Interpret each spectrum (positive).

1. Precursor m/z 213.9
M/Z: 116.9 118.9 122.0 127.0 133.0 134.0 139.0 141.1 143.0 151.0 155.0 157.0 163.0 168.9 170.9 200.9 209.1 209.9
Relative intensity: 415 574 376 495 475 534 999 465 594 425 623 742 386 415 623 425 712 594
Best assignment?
Likely inorganic or metal-containing ion. Confidence 0.65. Retention time: 837 s.

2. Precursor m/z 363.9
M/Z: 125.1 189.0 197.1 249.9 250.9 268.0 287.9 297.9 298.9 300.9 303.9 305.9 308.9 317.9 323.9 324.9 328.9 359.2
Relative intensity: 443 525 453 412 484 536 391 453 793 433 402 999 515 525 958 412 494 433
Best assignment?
Likely inorganic or metal-containing ion. Confidence 0.65. Retention time: 811 s.

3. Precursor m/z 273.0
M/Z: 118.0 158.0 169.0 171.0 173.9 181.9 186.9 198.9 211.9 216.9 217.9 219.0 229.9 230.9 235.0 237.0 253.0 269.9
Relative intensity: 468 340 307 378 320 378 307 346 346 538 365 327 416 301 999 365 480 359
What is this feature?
Likely inorganic or metal-containing ion. Confidence 0.65. Retention time: 838 s.

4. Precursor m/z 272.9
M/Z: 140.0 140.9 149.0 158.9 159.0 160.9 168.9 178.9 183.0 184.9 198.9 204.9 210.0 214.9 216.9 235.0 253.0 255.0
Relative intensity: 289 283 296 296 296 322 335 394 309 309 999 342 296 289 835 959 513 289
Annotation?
Likely inorganic or metal-containing ion. Confidence 0.65. Retention time: 824 s.

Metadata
Species named by the depositors: Bryozoan and Tunicates
Mass spectrometer: maXis
Preparation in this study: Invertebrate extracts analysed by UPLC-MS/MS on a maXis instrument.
Study design: Extracts of bryozoan and tunicate invertebrates from a reef were profiled by UPLC-MS/MS for molecular networking.
Method: UPLC-MS/MS, maXis
Material: invertebrate extract (bryozoan or tunicate)
Data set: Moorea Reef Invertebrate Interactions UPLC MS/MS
Tags: SILAC, Yeast
